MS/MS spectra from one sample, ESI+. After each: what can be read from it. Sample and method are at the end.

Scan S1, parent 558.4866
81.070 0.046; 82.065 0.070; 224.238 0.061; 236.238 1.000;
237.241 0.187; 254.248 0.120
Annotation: A weak lead: Cer 36:5;O2, C36H63NO3, [M+H]+. Eluted at 381 s.
Assigned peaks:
  254.248 C16H32NO+
  236.238 C16H30N+
  224.238 C15H30N+
  82.065 C5H8N+
  81.070 C6H9+

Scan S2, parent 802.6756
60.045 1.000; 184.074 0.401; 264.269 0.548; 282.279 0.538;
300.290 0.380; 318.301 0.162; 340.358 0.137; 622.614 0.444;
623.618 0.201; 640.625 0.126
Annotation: Losses from the precursor: C6H10O5 to 640.625, C6H12O6 to 622.614. Low-mass fragments fit 60.045 C2H6NO+. No confident formula. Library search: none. Eluted at 411 s.

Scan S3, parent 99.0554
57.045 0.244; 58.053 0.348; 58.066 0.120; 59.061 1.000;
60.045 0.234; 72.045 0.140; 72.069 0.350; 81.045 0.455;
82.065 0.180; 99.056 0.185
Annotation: Likely formula C4H6N2O ([M+H]+, ion C4H7N2O+). Eluted at 412 s.
Assigned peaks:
  99.056 C4H7N2O+ (precursor)
  81.045 C4H5N2+ (H2O lost)
  72.045 C3H6NO+ (HCN lost)
  60.045 C2H6NO+ (C2HN lost)
  57.045 C2H5N2+ (C2H2O lost)

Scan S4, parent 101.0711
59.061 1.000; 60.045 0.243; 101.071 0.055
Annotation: Likely formula C4H8N2O ([M+H]+, ion C4H9N2O+). Likely class: Carboxylic acids and derivatives. Eluted at 434 s.
Assigned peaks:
  101.071 C4H9N2O+ (precursor)
  60.045 C2H6NO+ (C2H3N lost)
  59.061 C2H7N2+ (C2H2O lost)
Possible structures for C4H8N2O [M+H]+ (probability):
  N-(1-aminoethylidene)acetamide, CC(=O)N=C(C)N, p=0.10
  N-(methyliminomethyl)acetamide, CN=CNC(C)=O, p=0.05
  other, p=0.85

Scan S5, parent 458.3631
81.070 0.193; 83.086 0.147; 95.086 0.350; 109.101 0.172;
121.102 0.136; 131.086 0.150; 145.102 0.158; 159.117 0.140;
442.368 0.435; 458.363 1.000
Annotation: Ion formula C29H48NO3+; adduct and structure open. Eluted at 437 s.
Assigned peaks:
  458.363 C29H48NO3+ (precursor)
  159.117 C12H15+
  145.102 C11H13+
  131.086 C10H11+
  121.102 C9H13+
  109.101 C8H13+
  95.086 C7H11+
  83.086 C6H11+
  81.070 C6H9+

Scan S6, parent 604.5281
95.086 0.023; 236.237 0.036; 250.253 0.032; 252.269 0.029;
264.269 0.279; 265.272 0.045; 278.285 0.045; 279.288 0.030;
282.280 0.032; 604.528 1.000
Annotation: A weak lead: Cer 36:1;O3, C36H71NO4, [M+Na]+. This ion alone may not settle the call. Eluted at 437 s.
Assigned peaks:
  604.528 C36H71NNaO4+ (precursor)
  282.280 C18H36NO+
  278.285 C19H36N+
  264.269 C18H34N+
  252.269 C17H34N+
  250.253 C17H32N+
  236.237 C16H30N+
  95.086 C7H11+

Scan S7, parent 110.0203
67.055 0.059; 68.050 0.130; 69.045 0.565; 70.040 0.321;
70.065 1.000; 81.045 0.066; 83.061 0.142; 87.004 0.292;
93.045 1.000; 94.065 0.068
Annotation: No confident formula. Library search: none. Eluted at 438 s.

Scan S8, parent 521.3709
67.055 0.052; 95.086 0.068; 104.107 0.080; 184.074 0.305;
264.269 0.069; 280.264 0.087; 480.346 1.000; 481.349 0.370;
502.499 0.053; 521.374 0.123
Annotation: Low-mass fragments fit 104.107 C5H14NO+, 95.086 C7H11+, 67.055 C5H7+. No confident formula. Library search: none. Eluted at 440 s.

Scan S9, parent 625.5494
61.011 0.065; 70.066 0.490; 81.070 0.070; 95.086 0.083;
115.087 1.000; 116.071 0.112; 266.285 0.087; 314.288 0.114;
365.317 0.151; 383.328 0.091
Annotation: Likely formula C37H72N2O5 ([M+H]+, ion C37H73N2O5+). Likely class: Carboxylic acids and derivatives. Eluted at 441 s.
Assigned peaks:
  383.328 C22H43N2O3+
  365.317 C22H41N2O2+
  266.285 C18H36N+
  116.071 C5H10NO2+
  115.087 C5H11N2O+
  95.086 C7H11+
  81.070 C6H9+
  70.066 C4H8N+
Possible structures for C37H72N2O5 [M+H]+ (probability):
  Ornithine-containing lipid, CC(C)CCCCCCCCCCCC(=O)OC(CCCCCCCCCCCC(C)C)CC(=O)NC(CCCN)C(=O)O, p=0.15
  CCCCCCCCCCCCCCC(CC(=O)NC(CCCN)C(=O)O)OC(=O)CCCCCCCCCCCC(C)C (in silico), p=0.06
  CCCCCCCCCCCCCCC(=O)OC(CCCCCCCCCCCCCC)CC(=O)NC(CCCN)C(=O)O (in silico), p=0.03
  other, p=0.76

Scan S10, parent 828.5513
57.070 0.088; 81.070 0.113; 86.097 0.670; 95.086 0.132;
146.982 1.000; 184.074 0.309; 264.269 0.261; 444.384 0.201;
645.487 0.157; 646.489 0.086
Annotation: Likely formula C46H80NO8P ([M+Na]+, ion C46H80NNaO8P+). Likely class: Glycerophospholipids. Eluted at 441 s.
Assigned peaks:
  444.384 C29H50NO2+
  264.269 C18H34N+
  146.982 C2H5NaO4P+
  95.086 C7H11+
  86.097 C5H12N+
  81.070 C6H9+
  57.070 C4H9+

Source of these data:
Source: Mus musculus
Mass spectrometer: Q-Exactive
Run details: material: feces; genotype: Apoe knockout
Data set: ApoEKO IHC mousegut
Repository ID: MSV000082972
